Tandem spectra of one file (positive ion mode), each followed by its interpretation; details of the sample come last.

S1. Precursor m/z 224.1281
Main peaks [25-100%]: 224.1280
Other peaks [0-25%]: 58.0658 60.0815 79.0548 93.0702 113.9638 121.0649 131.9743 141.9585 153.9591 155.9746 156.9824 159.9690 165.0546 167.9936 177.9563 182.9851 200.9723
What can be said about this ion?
Assigned ions: 165.0546 C9H9O3+, 121.0649 C8H9O+, 60.0815 C3H10N+, 58.0658 C3H8N+. Ion formula probably C12H18NO3+. It comes off at 11.4 min.

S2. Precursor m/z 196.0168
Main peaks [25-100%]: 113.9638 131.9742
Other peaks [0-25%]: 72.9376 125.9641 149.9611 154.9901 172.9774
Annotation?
Likely inorganic or metal-containing ion. It comes off at 11.4 min.

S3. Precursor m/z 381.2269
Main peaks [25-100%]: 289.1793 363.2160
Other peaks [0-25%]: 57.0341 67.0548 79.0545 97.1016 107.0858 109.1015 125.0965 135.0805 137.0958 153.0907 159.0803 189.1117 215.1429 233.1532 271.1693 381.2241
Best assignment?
Main product ions: 363.2160 C21H31O5+, 289.1793 C18H25O3+, 271.1693 C18H23O2+, 233.1532 C15H21O2+, 159.0803 C11H11O+, 97.1016 C7H13+. Tentatively the lipid MG 18:5;O2 (C21H32O6, [M+H]+). It comes off at 11.4 min.

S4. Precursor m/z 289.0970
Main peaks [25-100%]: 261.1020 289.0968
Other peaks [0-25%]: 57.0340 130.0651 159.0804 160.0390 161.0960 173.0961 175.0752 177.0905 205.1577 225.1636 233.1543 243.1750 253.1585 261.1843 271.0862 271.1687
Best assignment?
C18H13N2O2+; most likely C18H12N2O2 as [M+H]+. No structure assigned. It comes off at 11.5 min.

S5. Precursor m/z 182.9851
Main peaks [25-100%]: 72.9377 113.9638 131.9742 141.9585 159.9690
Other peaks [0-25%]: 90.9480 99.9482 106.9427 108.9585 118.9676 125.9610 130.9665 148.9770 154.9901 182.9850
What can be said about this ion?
Likely inorganic or metal-containing ion. It comes off at 11.5 min.

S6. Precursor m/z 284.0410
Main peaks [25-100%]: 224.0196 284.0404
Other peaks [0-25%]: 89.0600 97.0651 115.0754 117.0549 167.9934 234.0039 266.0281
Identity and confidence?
Main product ions: 234.0039 C11H8NOS2+, 224.0196 C10H10NOS2+, 167.9934 C7H6NS2+, 97.0651 C6H9O+. [M+H]+ of C12H13NO3S2, probably COC(=O)C(C)(O)CSc1nc2ccccc2s1. Class: Benzothiazoles. It comes off at 11.7 min.
Candidates for C12H13NO3S2 [M+H]+, with the chance of each: COC(=O)C(C)(O)CSc1nc2ccccc2s1 (77%) | not listed (23%)

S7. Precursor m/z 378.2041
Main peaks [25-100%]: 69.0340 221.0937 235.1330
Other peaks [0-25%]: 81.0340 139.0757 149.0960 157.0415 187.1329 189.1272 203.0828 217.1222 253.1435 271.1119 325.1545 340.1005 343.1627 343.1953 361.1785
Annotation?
Ion formula probably C18H33ClNO5+. Another ion of the same compound would help confirm this. It comes off at 11.7 min.

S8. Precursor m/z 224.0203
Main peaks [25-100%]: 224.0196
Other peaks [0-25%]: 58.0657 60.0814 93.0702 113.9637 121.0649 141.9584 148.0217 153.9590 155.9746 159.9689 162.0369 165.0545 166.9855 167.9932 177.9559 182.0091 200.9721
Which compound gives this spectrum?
Main product ions: 182.0091 C8H8NS2+, 167.9932 C7H6NS2+, 121.0649 C8H9O+, 93.0702 C7H9+. The ion is C10H10NOS2+. It comes off at 11.8 min.

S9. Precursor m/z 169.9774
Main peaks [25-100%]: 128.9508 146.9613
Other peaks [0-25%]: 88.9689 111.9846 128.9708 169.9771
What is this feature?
Likely inorganic or metal-containing ion. It comes off at 11.8 min.

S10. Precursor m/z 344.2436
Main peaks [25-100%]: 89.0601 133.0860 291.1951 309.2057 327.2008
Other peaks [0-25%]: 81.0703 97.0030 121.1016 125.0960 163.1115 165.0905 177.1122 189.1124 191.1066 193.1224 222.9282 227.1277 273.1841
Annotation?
Ion formula probably C18H34NO5+. Another ion of the same compound would help confirm this. It comes off at 11.8 min.

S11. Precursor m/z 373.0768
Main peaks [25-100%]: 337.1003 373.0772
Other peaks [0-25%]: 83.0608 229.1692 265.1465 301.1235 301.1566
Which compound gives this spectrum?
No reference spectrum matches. Formula: undetermined. Neutral losses: HCl to 337.1003. Low-mass fragments fit 83.0608 C4H7N2+. It comes off at 11.9 min.

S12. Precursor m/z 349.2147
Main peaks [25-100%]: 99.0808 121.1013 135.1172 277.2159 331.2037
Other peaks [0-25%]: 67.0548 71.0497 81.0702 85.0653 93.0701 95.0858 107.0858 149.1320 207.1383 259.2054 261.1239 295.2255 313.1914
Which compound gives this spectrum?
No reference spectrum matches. Formula: undetermined. Neutral losses: H2O to 331.2037. Low-mass fragments fit 149.1320 C11H17+, 135.1172 C10H15+, 121.1013 C9H13+, 107.0858 C8H11+, 99.0808 C6H11O+, 95.0858 C7H11+, 85.0653 C5H9O+, 81.0702 C6H9+. It comes off at 12.0 min.

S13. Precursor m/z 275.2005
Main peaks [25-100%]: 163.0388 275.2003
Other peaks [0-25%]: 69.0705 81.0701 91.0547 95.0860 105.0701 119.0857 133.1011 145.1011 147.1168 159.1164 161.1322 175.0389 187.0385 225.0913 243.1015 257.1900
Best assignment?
Fragments: 147.1168 C11H15+, 133.1011 C10H13+, 69.0705 C5H9+. The ion is C18H27O2+. It comes off at 12.1 min.

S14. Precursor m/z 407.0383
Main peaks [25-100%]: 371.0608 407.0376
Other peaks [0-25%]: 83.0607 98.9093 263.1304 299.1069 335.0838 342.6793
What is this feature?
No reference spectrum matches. Formula: undetermined. Neutral losses: HCl to 371.0608. Low-mass fragments fit 83.0607 C4H7N2+. It comes off at 12.1 min.

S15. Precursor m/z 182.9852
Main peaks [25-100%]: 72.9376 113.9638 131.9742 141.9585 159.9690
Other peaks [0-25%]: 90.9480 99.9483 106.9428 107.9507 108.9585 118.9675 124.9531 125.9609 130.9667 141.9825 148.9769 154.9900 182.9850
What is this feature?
Likely inorganic or metal-containing ion. It comes off at 12.1 min.

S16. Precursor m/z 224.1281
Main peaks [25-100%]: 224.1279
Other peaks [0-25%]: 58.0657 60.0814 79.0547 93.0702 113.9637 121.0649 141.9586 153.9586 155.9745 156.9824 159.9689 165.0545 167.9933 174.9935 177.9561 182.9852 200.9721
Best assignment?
Ion formula probably C12H18NO3+. It comes off at 12.1 min.

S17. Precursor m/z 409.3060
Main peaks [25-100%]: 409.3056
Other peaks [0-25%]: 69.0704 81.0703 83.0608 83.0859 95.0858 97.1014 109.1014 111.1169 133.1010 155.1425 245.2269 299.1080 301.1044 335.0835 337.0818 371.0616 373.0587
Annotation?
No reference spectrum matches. Ranked ion formulas (unconfirmed): C23H41N2O4+ 0.52. The first would be C23H40N2O4 as [M+H]+. Assuming C23H41N2O4+: fragments: 97.1014 C7H13+, 83.0859 C6H11+, 83.0608 C4H7N2+. It comes off at 12.2 min.

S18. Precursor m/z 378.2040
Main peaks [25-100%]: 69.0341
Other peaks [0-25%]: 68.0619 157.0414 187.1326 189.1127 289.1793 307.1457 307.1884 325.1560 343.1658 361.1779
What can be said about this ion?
Ion formula probably C18H33ClNO5+. Another ion of the same compound would help confirm this. It comes off at 12.2 min.

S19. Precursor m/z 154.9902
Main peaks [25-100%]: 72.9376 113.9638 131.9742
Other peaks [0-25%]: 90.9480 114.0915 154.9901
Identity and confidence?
Likely inorganic or metal-containing ion. It comes off at 12.3 min.

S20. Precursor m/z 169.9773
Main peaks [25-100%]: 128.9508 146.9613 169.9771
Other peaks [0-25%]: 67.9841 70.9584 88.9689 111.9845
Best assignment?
Likely inorganic or metal-containing ion. It comes off at 12.4 min.

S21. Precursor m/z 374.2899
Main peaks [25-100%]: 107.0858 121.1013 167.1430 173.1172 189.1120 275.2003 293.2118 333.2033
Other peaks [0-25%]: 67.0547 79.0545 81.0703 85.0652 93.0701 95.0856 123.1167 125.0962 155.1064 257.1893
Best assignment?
Main product ions: 275.2003 C18H27O2+, 173.1172 C9H17O3+, 167.1430 C11H19O+, 121.1013 C9H13+. The ion is C20H40NO5+. It comes off at 12.4 min.

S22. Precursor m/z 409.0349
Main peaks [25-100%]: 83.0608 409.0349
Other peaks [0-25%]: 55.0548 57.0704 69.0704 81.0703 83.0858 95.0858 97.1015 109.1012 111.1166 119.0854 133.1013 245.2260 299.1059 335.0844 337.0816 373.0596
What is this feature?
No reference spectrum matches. Ranked ion formulas (unconfirmed): C18H15Cl2N2O5+ 0.34. Neutral losses: HCl to 373.0596. Low-mass fragments fit 133.1013 C10H13+, 111.1166 C8H15+, 97.1015 C7H13+, 95.0858 C7H11+, 83.0858 C6H11+, 83.0608 C4H7N2+, 81.0703 C6H9+. It comes off at 12.4 min.

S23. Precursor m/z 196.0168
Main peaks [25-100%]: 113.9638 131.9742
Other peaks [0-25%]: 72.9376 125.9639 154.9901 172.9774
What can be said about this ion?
Likely inorganic or metal-containing ion. It comes off at 12.4 min.

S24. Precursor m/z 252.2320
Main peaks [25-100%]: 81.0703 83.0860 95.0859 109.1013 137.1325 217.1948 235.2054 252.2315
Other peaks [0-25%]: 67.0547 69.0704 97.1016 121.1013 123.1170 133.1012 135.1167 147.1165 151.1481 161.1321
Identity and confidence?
Peaks explained: 235.2054 C16H27O+, 217.1948 C16H25+, 81.0703 C6H9+. C16H30NO+; most likely C16H29NO as [M+H]+. No structure assigned. It comes off at 12.5 min.

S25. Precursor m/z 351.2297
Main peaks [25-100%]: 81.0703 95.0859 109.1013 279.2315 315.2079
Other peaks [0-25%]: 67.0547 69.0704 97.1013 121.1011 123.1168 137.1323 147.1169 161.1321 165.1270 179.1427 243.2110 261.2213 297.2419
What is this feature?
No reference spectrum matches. Ranked ion formulas (unconfirmed): C22H32NaO2+ 0.13. Neutral losses: 2 H2O to 315.2079. Low-mass fragments fit 137.1323 C10H17+, 123.1168 C9H15+, 121.1011 C9H13+, 109.1013 C8H13+, 97.1013 C7H13+, 95.0859 C7H11+, 81.0703 C6H9+, 67.0547 C5H7+. It comes off at 12.5 min.

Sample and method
Organism: Solanum
Mass spectrometer: Q Exactive Plus
Preparation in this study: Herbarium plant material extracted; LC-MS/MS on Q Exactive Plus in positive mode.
Material: herbarium plant specimen
Method: positive mode, Q Exactive Plus
Data set: RFA Herbarium Solanum samples 2018
